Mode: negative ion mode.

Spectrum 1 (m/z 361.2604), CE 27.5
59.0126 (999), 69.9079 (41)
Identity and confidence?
Candidate ion formulas, none certain: C20H33N4O2- (score 0.53, explains 61%). If right, neutral C20H34N4O2, [M-H]-. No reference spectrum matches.

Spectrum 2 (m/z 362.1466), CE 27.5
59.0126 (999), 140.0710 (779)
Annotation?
Formula: undetermined. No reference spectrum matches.

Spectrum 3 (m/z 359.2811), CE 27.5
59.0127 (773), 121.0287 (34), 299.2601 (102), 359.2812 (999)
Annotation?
Neutral losses: C2H4O2 to 299.2601. Candidate ion formulas, none certain: C21H35N4O- (score 0.17, explains 49%). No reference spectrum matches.

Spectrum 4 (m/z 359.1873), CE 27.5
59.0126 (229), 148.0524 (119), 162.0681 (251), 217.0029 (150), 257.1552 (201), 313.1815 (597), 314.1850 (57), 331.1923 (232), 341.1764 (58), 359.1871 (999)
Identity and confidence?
Tentative composition C21H27O5-.
Fragment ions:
- 359.1871 C21H27O5- precursor
- 341.1764 C21H25O4- loss of H2O
- 331.1923 C20H27O4- loss of CO
- 313.1815 C20H25O3- loss of CH2O2
- 257.1552 C17H21O2-
- 162.0681 C10H10O2-•
- 148.0524 C9H8O2-•

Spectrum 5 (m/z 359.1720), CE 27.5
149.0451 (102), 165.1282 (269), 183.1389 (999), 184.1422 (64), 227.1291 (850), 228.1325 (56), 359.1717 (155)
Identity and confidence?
Likely formula C17H28O8 ([M-H]-, ion C17H27O8-).
Fragment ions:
- 359.1717 C17H27O8- precursor
- 227.1291 C12H19O4-
- 183.1389 C11H19O2-
- 165.1282 C11H17O-
- 149.0451 C5H9O5-

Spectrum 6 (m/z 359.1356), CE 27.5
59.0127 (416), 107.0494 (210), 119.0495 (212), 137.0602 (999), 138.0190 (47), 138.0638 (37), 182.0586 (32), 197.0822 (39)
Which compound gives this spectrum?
Candidate ion formulas, none certain: C17H19N4O5- (score 0.51, explains 95%). If right, neutral C17H20N4O5, [M-H]-. If C17H19N4O5-: fragments: 138.0190 C6H4NO3-, 137.0602 C8H9O2-. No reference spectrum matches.

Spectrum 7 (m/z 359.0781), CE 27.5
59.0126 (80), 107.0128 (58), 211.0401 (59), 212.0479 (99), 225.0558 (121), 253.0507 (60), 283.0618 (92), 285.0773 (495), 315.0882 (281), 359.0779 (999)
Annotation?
Tentative composition C18H15O8-.
Fragment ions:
- 359.0779 C18H15O8- precursor
- 315.0882 C17H15O6- loss of CO2
- 285.0773 C16H13O5- loss of C2H2O3
- 283.0618 C16H11O5- loss of C2H4O3
- 253.0507 C15H9O4-
- 225.0558 C14H9O3-
- 212.0479 C13H8O3-•
- 211.0401 C13H7O3-

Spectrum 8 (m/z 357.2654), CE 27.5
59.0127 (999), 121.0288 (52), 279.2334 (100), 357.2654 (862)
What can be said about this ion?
Candidate ion formulas, none certain: C21H33N4O- (score 0.11, explains 61%). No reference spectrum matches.

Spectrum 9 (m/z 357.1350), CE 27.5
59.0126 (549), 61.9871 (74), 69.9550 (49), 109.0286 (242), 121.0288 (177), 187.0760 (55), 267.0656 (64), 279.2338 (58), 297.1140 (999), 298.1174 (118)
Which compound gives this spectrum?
Tentative composition C20H21O6-.
Fragment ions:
- 297.1140 C18H17O4- loss of C2H4O2
- 187.0760 C12H11O2-
- 121.0288 C7H5O2-

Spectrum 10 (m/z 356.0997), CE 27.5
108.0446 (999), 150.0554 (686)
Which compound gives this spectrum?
Formula: undetermined. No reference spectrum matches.

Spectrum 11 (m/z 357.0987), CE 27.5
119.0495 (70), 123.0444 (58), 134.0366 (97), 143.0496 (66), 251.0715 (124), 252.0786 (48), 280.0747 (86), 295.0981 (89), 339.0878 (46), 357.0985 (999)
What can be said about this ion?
[M-H]- of C19H18O7; a weak lead is COc1cc(C2C(C(=O)O)C(c3ccc(O)cc3)C2C(=O)O)ccc1O or something close to it.
Fragment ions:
- 357.0985 C19H17O7- precursor
- 339.0878 C19H15O6- loss of H2O
- 295.0981 C18H15O4- loss of CH2O3
- 280.0747 C17H12O4-•
- 252.0786 C16H12O3-•
- 251.0715 C16H11O3-
- 143.0496 C10H7O-
- 134.0366 C8H6O2-•
- 123.0444 C7H7O2-
- 119.0495 C8H7O-
Candidates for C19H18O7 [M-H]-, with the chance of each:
- 0.28 COc1cc(C2C(C(=O)O)C(c3ccc(O)cc3)C2C(=O)O)ccc1O
- 0.19 COc1cc(C2C(C(=O)O)C(C(=O)O)C2c2ccc(O)cc2)ccc1O
- 0.53 other

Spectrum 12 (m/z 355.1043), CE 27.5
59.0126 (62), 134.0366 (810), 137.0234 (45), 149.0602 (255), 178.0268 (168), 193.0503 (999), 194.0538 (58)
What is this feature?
Candidate ion formulas, none certain: C17H15N4O5- (score 0.42, explains 89%). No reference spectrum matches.

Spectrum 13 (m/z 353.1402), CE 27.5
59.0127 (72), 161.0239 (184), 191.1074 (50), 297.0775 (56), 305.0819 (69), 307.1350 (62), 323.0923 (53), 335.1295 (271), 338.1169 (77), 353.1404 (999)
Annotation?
Tentative composition C21H21O5-.
Fragment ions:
- 353.1404 C21H21O5- precursor
- 338.1169 C20H18O5-•
- 335.1295 C21H19O4- loss of H2O
- 323.0923 C19H15O5- loss of C2H6
- 307.1350 C20H19O3- loss of CH2O2
- 305.0819 C19H13O4- loss of C2H8O
- 297.0775 C17H13O5- loss of C4H8
- 191.1074 C12H15O2-
- 161.0239 C9H5O3-

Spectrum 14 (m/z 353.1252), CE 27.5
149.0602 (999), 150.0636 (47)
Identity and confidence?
[M-H]- of C17H22O8; a weak lead is C=CCc1ccc(O)c(OC2OC(COC(C)=O)C(O)C(O)C2O)c1 or something close to it.
Fragment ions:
- 149.0602 C9H9O2-

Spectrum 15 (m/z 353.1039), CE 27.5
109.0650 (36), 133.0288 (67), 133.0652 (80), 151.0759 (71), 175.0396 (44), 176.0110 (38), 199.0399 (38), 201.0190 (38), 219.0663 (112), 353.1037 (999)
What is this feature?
[M-H]- of C20H18O6; a weak lead is Luteone, CC(C)=CCc1c(O)cc2occ(-c3ccc(O)cc3O)c(=O)c2c1O or something close to it.
Fragment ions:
- 353.1037 C20H17O6- precursor
- 219.0663 C12H11O4-
- 199.0399 C12H7O3-
- 175.0396 C10H7O3-
- 151.0759 C9H11O2-
- 133.0652 C9H9O-
- 133.0288 C8H5O2-
Candidates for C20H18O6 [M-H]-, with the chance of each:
- 0.13 Luteone, CC(C)=CCc1c(O)cc2occ(-c3ccc(O)cc3O)c(=O)c2c1O
- 0.08 2,3-Dehydrokievitone, CC(C)=CCc1c(O)cc(O)c2c(=O)c(-c3ccc(O)cc3O)coc12
- 0.79 other

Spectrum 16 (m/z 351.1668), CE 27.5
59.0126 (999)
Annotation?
Tentative composition C15H27O9-.

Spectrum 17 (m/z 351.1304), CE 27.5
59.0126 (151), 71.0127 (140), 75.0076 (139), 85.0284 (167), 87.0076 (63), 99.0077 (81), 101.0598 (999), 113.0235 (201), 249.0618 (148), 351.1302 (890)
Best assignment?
Candidate ion formulas, none certain: C15H19N4O6- (score 0.23, explains 82%). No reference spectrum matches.

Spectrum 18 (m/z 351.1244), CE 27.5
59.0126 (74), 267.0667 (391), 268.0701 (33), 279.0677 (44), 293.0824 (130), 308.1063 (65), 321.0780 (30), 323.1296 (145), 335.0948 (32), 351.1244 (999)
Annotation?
Likely formula C21H20O5 ([M-H]-, ion C21H19O5-).
Fragment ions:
- 351.1244 C21H19O5- precursor
- 323.1296 C20H19O4- loss of CO
- 321.0780 C19H13O5- loss of C2H6
- 308.1063 C19H16O4-•
- 293.0824 C18H13O4- loss of C3H6O
- 279.0677 C17H11O4- loss of C4H8O
- 267.0667 C16H11O4- loss of C5H8O

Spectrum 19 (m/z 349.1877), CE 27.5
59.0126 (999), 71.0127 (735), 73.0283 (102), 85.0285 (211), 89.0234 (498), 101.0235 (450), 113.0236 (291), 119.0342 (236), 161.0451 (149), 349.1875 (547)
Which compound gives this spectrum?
Candidate ion formulas, none certain: C17H25N4O4- (score 0.26, explains 83%). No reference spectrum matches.

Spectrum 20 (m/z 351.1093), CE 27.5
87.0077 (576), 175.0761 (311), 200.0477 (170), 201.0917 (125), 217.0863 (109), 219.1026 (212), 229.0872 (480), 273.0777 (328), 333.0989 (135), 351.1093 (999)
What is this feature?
Likely formula C17H20O8 ([M-H]-, ion C17H19O8-).
Fragment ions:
- 351.1093 C17H19O8- precursor
- 333.0989 C17H17O7- loss of H2O
- 273.0777 C15H13O5- loss of C2H6O3
- 229.0872 C14H13O3-
- 219.1026 C13H15O3-
- 217.0863 C13H13O3-
- 201.0917 C13H13O2-
- 200.0477 C12H8O3-•
- 175.0761 C11H11O2-

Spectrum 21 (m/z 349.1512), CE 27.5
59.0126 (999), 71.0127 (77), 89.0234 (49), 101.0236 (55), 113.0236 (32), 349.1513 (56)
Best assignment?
Candidate ion formulas, none certain: C16H21N4O5- (score 0.66, explains 95%). If right, neutral C16H22N4O5, [M-H]-. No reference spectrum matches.

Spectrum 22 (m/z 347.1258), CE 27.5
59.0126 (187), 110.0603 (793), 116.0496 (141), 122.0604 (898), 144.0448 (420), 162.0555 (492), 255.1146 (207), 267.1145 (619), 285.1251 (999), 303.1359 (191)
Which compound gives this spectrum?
Neutral losses: CO2 to 303.1359. Formula: undetermined. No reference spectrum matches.

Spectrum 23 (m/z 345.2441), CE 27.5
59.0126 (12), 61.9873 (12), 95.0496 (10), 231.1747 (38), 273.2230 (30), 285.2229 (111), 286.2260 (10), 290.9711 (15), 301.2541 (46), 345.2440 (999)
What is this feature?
Tentative composition C22H33O3-.
Fragment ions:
- 345.2440 C22H33O3- precursor
- 301.2541 C21H33O- loss of CO2
- 285.2229 C20H29O- loss of C2H4O2
- 273.2230 C19H29O- loss of C3H4O2
- 95.0496 C6H7O-

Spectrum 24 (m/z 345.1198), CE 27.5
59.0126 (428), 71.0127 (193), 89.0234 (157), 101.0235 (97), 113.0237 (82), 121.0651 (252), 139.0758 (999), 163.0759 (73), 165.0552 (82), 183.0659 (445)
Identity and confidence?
Candidate ion formulas, none certain: C16H17N4O5- (score 0.14, explains 92%). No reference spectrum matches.

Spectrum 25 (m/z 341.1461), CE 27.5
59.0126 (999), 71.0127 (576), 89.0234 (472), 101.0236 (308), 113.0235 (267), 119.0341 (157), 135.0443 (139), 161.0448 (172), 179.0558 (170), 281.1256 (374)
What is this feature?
Neutral losses: C2H4O2 to 281.1256. Candidate ion formulas, none certain: C14H21N4O6- (score 0.30, explains 97%). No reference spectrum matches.

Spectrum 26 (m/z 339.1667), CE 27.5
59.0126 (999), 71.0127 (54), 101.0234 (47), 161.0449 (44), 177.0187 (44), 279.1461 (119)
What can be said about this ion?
Neutral losses: C2H4O2 to 279.1461. Candidate ion formulas, none certain: C15H23N4O5- (score 0.32, explains 87%). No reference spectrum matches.

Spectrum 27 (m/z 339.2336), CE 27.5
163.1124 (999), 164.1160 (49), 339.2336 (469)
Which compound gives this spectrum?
[M-H]- of C23H32O2, probably 2,2`-Methylenebis(6-tert-butyl-p-cresol), Cc1cc(Cc2cc(C)cc(C(C)(C)C)c2O)c(O)c(C(C)(C)C)c1. Likely class: Benzene and substituted derivatives.
Fragment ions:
- 339.2336 C23H31O2- precursor
- 163.1124 C11H15O- from *c1cc(C)cc(C(C)(C)C)c1O
Candidates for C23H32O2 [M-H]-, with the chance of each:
- 0.88 2,2`-Methylenebis(6-tert-butyl-p-cresol), Cc1cc(Cc2cc(C)cc(C(C)(C)C)c2O)c(O)c(C(C)(C)C)c1
- 0.12 other

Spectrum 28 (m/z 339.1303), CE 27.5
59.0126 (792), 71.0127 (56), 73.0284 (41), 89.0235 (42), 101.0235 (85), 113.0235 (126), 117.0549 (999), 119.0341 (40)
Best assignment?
Candidate ion formulas, none certain: C14H19N4O6- (score 0.15, explains 95%). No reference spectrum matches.

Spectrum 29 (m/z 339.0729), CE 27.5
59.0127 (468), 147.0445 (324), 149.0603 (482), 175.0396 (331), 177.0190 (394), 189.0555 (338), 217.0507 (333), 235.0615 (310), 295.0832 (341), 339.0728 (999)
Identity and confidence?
Neutral losses: CO2 to 295.0832. Formula: undetermined. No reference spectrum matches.

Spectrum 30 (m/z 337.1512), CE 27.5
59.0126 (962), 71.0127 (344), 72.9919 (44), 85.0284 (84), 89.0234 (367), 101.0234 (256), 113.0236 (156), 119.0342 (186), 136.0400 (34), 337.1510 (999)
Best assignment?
Candidate ion formulas, none certain: C15H21N4O5- (score 0.43, explains 92%). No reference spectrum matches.

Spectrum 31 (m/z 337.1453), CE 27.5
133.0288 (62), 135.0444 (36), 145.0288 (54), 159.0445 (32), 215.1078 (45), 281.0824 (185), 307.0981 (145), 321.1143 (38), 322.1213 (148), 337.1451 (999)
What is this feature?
Likely formula C21H22O4 ([M-H]-, ion C21H21O4-).
Fragment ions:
- 337.1451 C21H21O4- precursor
- 322.1213 C20H18O4-•
- 321.1143 C20H17O4- loss of CH4
- 307.0981 C19H15O4- loss of C2H6
- 281.0824 C17H13O4- loss of C4H8
- 215.1078 C14H15O2-
- 159.0445 C10H7O2-
- 145.0288 C9H5O2-
- 135.0444 C8H7O2-
- 133.0288 C8H5O2-
Candidates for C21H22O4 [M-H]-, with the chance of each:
- 0.15 COc1cc(C=C2CCCC2=Cc2ccc(O)c(OC)c2)ccc1O
- 0.85 other

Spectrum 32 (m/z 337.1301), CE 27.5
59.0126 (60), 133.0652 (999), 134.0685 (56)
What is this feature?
Candidate ion formulas, none certain: C18H17N4O3- (score 0.22, explains 87%). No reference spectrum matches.

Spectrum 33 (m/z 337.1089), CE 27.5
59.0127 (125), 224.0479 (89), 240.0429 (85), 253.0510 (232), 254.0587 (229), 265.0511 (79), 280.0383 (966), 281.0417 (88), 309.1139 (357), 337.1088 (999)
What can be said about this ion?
Tentative composition C20H17O5-.
Fragment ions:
- 337.1088 C20H17O5- precursor
- 309.1139 C19H17O4- loss of CO
- 265.0511 C16H9O4- loss of C4H8O
- 254.0587 C15H10O4-•
- 253.0510 C15H9O4- loss of C5H8O

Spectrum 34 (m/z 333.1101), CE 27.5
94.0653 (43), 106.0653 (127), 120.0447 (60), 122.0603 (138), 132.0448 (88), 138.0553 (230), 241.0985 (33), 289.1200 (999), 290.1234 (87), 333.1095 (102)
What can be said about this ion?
Neutral losses: CO2 to 289.1200. Formula: undetermined. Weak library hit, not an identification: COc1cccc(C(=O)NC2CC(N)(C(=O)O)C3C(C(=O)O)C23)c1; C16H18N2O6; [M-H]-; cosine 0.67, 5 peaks.

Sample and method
Study organism: Lespedeza thunbergii subsp. Formosa
Acquired on: Q Exactive
Dataset: Reference metabolome of Lespedeza thunbergii subsp. Formosa, several tissues, redundant spectra removed
